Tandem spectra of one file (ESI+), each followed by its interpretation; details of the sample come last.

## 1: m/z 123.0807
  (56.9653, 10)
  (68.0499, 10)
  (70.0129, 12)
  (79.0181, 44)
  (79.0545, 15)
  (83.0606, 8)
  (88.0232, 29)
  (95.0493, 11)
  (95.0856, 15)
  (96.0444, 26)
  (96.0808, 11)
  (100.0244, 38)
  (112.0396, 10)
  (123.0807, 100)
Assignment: Losses from the precursor: CO to 95.0856, C2H4 to 95.0493. C8H11O+; most likely C8H10O as [M+H]+. No structure assigned. Retention 117 s.

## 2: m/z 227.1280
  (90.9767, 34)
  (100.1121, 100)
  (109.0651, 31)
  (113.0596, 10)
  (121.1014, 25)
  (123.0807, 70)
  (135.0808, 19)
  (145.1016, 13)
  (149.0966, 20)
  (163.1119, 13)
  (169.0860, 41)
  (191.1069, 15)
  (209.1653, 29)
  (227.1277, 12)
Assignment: Losses from the precursor: 2 H2O to 191.1069, CH2O2 + H2O to 163.1119. C12H19O4+; most likely C12H18O4 as [M+H]+. No structure assigned. Confidence 0.80. Retention 117 s.

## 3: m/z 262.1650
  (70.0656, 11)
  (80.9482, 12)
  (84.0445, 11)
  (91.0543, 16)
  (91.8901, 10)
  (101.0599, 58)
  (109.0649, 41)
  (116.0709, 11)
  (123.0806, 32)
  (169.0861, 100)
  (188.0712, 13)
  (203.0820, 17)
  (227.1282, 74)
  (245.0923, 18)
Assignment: Losses from the precursor: H2O + NH3 to 227.1282. C12H24NO5+; most likely C12H20O5 as [M+NH4]+. No structure assigned. Confidence 0.84. Retention 117 s.

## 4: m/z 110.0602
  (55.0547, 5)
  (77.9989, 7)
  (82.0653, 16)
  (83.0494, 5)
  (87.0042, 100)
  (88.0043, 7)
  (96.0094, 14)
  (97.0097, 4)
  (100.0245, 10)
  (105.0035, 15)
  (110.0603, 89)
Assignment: Losses from the precursor: CO to 82.0653. Composition C6H8NO+; not identified further. This scan alone may not settle the call. Some main peaks are unassigned, so the spectrum may be mixed. Retention 119 s.

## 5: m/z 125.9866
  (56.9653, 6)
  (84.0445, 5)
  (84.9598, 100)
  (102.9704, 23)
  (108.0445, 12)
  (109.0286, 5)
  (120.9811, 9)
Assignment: Probably not a sample metabolite as such: calcium adduct ion, CaC3H4NO2+. Confidence 0.65. Retention 121 s.

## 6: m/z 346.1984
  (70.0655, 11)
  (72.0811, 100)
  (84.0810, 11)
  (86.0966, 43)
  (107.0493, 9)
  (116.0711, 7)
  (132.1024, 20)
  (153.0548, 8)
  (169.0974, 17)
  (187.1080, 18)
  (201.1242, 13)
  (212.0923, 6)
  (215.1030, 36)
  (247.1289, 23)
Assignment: Tentatively Val-Asp-Ile, CCC(C)C(NC(=O)C(CC(=O)O)NC(=O)C(N)C(C)C)C(=O)O or a related isomer (C15H27N3O6, [M+H]+). Class: Polypeptides. Confidence 0.52. Retention 121 s.
Candidates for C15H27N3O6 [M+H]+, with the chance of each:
  Val-Asp-Ile, CCC(C)C(NC(=O)C(CC(=O)O)NC(=O)C(N)C(C)C)C(=O)O (15%)
  Val-Asp-Leu, CC(C)CC(NC(=O)C(CC(=O)O)NC(=O)C(N)C(C)C)C(=O)O (6%)
  not listed (79%)

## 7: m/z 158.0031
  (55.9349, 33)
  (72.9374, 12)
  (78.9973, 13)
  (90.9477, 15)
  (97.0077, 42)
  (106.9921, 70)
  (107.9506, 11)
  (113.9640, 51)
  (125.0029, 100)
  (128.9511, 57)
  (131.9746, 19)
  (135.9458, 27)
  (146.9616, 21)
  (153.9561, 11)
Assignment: Probably not a sample metabolite as such: iron adduct ion, FeC5H10O2+. This scan alone may not settle the call. Confidence 0.95. Retention 122 s.

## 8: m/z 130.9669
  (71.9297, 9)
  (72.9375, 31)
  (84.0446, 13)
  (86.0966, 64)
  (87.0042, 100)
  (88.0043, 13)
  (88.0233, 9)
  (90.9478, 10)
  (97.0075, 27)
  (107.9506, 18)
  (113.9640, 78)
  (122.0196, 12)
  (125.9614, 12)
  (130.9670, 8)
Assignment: Probably not a sample metabolite as such: iron adduct ion, FeC2H5NO2+. This scan alone may not settle the call. Confidence 0.95. Retention 122 s.

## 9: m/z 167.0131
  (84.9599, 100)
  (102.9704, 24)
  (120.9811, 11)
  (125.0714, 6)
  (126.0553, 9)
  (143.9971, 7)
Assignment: Probably not a sample metabolite as such: calcium adduct ion, CaC5H7N2O2+. Confidence 0.65. Retention 124 s.

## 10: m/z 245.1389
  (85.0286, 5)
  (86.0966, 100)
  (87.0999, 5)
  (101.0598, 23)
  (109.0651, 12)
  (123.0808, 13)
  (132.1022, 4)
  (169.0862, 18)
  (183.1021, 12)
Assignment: By mass alone: 123.0808 C8H11O+, 109.0651 C7H9O+, 86.0966 C5H12N+. No formula scored well. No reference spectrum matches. Retention 126 s.

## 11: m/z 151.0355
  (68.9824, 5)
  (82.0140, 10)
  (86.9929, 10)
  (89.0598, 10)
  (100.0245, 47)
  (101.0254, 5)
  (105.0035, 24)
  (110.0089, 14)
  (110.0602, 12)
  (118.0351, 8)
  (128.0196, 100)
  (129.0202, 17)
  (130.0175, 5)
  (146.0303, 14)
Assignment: Probably not a sample metabolite as such: magnesium adduct ion, MgC5H7N2O2+. Confidence 0.79. Retention 128 s.

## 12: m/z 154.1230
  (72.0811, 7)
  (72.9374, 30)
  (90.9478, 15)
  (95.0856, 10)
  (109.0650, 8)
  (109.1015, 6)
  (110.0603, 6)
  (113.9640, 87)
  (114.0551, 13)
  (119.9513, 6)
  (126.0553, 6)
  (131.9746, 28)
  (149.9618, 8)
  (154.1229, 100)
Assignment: Best ion formula, uncertain: C9H16NO+. This scan alone may not settle the call. Some main peaks are unassigned, so the spectrum may be mixed. Retention 129 s.

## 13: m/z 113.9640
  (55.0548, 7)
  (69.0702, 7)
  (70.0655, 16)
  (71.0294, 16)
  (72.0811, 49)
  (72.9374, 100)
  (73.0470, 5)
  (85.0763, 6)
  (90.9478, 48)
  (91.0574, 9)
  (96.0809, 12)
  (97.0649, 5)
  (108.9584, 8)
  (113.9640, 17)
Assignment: Probably not a sample metabolite as such: iron adduct ion, FeC2H4NO+. This scan alone may not settle the call. Confidence 0.95. Retention 129 s.

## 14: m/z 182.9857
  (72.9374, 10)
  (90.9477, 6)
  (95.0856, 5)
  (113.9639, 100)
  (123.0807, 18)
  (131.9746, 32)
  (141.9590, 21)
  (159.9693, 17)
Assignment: Reads as inorganic or metal-containing ion. Confidence 0.80. Retention 131 s.

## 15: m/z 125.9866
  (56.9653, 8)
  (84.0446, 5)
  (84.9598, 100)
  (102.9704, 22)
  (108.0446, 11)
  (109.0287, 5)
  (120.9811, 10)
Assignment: Probably not a sample metabolite as such: calcium adduct ion, CaC3H4NO2+. Confidence 0.65. Retention 131 s.

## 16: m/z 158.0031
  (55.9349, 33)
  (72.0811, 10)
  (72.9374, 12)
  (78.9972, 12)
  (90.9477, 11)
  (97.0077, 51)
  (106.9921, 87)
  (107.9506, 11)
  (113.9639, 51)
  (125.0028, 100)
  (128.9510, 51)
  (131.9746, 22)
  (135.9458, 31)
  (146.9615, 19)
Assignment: Probably not a sample metabolite as such: iron adduct ion, FeC5H10O2+. This scan alone may not settle the call. Confidence 0.95. Retention 134 s.

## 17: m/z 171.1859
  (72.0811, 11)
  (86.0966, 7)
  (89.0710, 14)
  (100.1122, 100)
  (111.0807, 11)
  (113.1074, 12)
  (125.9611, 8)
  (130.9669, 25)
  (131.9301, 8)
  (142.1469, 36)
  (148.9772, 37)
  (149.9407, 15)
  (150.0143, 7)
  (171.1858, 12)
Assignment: C10H23N2+; most likely C10H22N2 as [M+H]+. No structure assigned. Confidence 0.84. Retention 136 s.

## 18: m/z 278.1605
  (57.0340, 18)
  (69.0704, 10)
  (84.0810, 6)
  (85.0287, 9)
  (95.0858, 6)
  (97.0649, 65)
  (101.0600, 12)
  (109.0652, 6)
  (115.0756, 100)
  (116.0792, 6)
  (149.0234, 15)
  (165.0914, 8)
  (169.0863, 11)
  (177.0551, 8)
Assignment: C12H24NO6+; most likely C12H20O6 as [M+NH4]+. No structure assigned. Confidence 0.88. Retention 137 s.

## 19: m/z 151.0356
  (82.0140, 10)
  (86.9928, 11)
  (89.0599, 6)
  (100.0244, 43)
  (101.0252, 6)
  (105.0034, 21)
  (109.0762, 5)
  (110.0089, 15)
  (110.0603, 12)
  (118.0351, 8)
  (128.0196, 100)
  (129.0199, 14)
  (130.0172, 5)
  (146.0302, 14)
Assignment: Probably not a sample metabolite as such: magnesium adduct ion, MgC5H7N2O2+. Confidence 0.79. Retention 139 s.

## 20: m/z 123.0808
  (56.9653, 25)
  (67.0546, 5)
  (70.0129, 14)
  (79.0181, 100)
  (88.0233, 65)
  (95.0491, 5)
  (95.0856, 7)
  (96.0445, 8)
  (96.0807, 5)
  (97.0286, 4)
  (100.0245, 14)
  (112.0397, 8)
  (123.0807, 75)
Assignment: C8H11O+; most likely C8H10O as [M+H]+. No structure assigned. Retention 141 s.

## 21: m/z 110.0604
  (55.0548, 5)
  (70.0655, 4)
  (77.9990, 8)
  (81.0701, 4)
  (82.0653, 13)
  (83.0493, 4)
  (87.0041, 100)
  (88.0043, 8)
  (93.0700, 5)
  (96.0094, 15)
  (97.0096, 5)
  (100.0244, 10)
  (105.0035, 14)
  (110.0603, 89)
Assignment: Losses from the precursor: CO to 82.0653. Composition C6H8NO+; not identified further. This scan alone may not settle the call. Some main peaks are unassigned, so the spectrum may be mixed. Retention 144 s.

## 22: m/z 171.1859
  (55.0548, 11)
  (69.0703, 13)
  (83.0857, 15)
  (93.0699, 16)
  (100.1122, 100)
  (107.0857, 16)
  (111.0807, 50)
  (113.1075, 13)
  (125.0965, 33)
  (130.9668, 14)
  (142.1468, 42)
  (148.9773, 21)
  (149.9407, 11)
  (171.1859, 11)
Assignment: C10H23N2+; most likely C10H22N2 as [M+H]+. No structure assigned. Confidence 0.84. Retention 146 s.

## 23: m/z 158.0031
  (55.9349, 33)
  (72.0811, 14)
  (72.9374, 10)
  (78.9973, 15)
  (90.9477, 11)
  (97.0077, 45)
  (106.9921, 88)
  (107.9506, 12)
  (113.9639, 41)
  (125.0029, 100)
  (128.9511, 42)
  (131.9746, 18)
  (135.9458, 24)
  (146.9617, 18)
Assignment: Probably not a sample metabolite as such: iron adduct ion, FeC5H10O2+. This scan alone may not settle the call. Confidence 0.95. Retention 149 s.

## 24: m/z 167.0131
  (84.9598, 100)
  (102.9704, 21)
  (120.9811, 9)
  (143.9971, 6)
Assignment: Reads as inorganic or metal-containing ion. Confidence 0.80. Retention 151 s.

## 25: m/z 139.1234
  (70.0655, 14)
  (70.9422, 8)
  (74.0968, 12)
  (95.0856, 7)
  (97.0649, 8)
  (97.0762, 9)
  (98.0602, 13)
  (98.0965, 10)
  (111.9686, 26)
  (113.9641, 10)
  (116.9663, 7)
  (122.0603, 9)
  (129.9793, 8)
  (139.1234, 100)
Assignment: Losses from the precursor: C3H6 to 97.0762. Best ion formula, uncertain: C8H15N2+. This spectrum alone may not be enough to confirm it. Retention 151 s.

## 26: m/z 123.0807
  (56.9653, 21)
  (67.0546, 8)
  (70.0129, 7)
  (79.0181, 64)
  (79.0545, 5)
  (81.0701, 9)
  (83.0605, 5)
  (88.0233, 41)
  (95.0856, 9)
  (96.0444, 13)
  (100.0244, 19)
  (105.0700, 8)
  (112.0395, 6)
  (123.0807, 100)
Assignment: Losses from the precursor: H2O to 105.0700, CO to 95.0856, C2H2O to 81.0701. C8H11O+; most likely C8H10O as [M+H]+. No structure assigned. Retention 152 s.

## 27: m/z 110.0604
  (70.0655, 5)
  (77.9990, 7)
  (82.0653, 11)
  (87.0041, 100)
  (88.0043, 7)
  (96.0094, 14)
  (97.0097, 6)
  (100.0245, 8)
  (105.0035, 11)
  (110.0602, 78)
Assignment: Losses from the precursor: CO to 82.0653. Best ion formula, uncertain: C6H8NO+. Possibly formed in the source. Some main peaks are unassigned, so the spectrum may be mixed. Retention 155 s.

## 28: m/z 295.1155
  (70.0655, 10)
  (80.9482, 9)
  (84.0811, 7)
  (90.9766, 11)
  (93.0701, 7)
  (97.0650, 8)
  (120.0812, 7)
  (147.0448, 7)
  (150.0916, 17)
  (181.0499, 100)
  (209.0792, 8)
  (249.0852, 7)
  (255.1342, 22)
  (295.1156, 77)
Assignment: Best ion formula, uncertain: C13H20NaO6+. This scan alone may not settle the call. Confidence 0.80. Retention 156 s.

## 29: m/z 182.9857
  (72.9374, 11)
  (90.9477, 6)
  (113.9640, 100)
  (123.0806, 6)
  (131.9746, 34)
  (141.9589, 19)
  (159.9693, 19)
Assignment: Reads as inorganic or metal-containing ion. Confidence 0.80. Retention 156 s.

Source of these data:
Species: Mus musculus
MS platform: Q Exactive
Study design: Germ-free reporter mice were mono-colonized with individual gut bacterial strains, and fecal metabolomes were profiled by LC-MS/MS. Germ-free and SPF mice and blanks are included as references.
Material: feces
Treatment: mono-colonized with Parabacteroides merdae
Project: Mono-Colonized GF Reporter Mice
Tags: Germ-free, Mouse
